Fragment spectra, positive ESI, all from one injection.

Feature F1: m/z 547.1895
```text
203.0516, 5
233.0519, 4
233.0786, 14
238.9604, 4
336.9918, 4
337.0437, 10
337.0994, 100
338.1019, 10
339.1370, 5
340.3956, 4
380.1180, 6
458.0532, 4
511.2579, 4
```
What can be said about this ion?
Ranked ion formulas (unconfirmed): C26H31N2O11+, score 0.09. It comes off at 113 s.

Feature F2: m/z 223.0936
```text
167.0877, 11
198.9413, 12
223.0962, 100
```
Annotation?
Tentative composition C10H16NaO4+. This ion alone may not settle the call. It comes off at 126 s.

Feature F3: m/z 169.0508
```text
109.0289, 16 = C6H5O2+ (loss of C2H4O2)
141.0222, 4
141.0548, 14 = C7H9O3+ (loss of CO)
142.0195, 1
142.0632, 7
153.0453, 5
169.0515, 100
```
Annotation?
Ion C8H9O4+, likely [M+H]+ of C8H8O4; structure open. This scan alone may not settle the call. It comes off at 120 s.
Chance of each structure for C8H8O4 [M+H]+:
methyl 2-(3,5-dioxocyclopenten-1-yl)acetate, COC(=O)CC1=CC(=O)CC1=O 0.12
COC12C=C(O)C=CC1(C=O)O2 0.05
none of these 0.83

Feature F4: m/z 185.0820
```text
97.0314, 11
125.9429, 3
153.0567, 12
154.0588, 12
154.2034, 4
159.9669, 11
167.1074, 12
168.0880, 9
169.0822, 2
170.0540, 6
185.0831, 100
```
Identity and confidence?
Tentative composition C9H13O4+. This scan alone may not settle the call. It comes off at 131 s.

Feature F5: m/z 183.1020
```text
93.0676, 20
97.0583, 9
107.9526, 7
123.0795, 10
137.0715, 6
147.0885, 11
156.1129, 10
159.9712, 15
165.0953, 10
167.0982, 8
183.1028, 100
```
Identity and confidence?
The ion is C10H15O3+. This scan alone may not settle the call. It comes off at 118 s.

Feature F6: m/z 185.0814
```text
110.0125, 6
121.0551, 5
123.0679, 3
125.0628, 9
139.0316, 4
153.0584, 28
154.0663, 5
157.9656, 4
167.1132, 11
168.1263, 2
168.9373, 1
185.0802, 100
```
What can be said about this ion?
Tentative composition C9H13O4+. It comes off at 130 s.

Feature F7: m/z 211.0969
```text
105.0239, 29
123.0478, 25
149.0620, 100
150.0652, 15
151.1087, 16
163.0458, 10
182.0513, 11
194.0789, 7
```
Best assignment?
Tentative composition C11H15O4+. This scan alone may not settle the call. Much of the strong signal is not assigned to this ion. It comes off at 129 s.

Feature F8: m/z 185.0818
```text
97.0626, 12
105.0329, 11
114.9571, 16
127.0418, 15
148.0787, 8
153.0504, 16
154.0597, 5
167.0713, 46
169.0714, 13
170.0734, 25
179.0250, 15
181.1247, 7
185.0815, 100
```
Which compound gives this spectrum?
The ion is C9H13O4+. This scan alone may not settle the call. It comes off at 133 s.

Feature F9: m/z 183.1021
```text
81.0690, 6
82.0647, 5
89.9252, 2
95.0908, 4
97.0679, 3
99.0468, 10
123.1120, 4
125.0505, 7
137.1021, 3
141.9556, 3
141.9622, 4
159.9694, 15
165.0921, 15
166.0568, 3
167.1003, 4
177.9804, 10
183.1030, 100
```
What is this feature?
The ion is C10H15O3+. This scan alone may not settle the call. It comes off at 115 s.

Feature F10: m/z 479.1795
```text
115.0396, 16 = C5H7O3+
185.0379, 22
185.0824, 100 = C9H13O4+
194.0541, 27
197.0843, 38
209.0814, 81 = C11H13O4+
221.0834, 14
227.0948, 73
235.0862, 18
251.0815, 15
251.1192, 17
252.1344, 15
267.1262, 19
281.1017, 77 = C14H17O6+
299.0757, 17 = C13H15O8+
299.1222, 20
311.1100, 31 = C15H19O7+
317.1248, 46 = C14H21O8+
```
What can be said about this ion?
[M+H]+ of C20H30O13; probably Kelampayoside A, COc1cc(OC2OC(COC3OCC(O)(CO)C3O)C(O)C(O)C2O)cc(OC)c1OC or a near isomer. Class: Organooxygen compounds. This scan alone may not settle the call. It comes off at 133 s.
Chance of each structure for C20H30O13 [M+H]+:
Kelampayoside A, COc1cc(OC2OC(COC3OCC(O)(CO)C3O)C(O)C(O)C2O)cc(OC)c1OC 0.22
COc1cc(OC2OC(COC3OCC(O)C(O)C3O)C(O)C(O)C2O)cc(OC)c1OC 0.03
none of these 0.75

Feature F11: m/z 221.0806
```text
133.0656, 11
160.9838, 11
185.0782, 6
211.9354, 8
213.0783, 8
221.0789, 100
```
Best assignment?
Tentative composition C12H13O4+. It comes off at 130 s.

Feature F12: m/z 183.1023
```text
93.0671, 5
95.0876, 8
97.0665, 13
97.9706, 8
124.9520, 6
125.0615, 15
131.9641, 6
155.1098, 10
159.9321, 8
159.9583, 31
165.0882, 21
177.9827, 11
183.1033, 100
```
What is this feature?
The ion is C10H15O3+. This scan alone may not settle the call. It comes off at 119 s.

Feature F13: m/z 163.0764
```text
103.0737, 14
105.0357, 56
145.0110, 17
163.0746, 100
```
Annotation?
Tentative composition C10H11O2+. This scan alone may not settle the call. It comes off at 121 s.

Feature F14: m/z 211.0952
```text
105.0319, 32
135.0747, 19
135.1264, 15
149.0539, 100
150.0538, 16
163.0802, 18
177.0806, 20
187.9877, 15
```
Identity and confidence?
The ion is C11H15O4+. This scan alone may not settle the call. Much of the strong signal is not assigned to this ion. It comes off at 120 s.

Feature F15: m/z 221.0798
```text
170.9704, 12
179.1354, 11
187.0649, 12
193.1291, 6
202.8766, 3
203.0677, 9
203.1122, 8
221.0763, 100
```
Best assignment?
The ion is C10H14NaO4+. This ion alone may not settle the call. It comes off at 132 s.

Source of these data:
Source given for the study: environmental samples
MS platform: maXis
Setting: temperate forest facility
Material: soil swab near human cadaver
Method: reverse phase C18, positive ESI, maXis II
Treatment: cadaver decomposition
Title: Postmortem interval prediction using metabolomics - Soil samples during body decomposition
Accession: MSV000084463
